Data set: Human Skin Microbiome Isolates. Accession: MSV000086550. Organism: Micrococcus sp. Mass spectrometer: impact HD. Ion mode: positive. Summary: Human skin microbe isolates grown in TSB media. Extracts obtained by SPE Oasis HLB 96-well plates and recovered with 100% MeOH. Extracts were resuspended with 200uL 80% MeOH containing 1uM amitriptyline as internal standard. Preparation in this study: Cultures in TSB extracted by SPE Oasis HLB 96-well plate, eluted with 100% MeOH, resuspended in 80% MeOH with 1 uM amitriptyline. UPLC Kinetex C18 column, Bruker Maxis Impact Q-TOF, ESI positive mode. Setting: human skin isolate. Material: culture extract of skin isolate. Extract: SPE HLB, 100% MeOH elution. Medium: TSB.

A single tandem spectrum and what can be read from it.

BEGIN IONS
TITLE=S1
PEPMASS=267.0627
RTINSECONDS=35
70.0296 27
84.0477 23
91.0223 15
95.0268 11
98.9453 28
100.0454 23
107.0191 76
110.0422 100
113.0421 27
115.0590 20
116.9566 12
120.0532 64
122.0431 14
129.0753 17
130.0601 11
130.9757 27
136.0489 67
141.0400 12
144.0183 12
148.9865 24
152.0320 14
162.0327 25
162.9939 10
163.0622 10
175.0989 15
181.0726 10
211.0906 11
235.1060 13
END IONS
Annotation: Formula: undetermined. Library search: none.
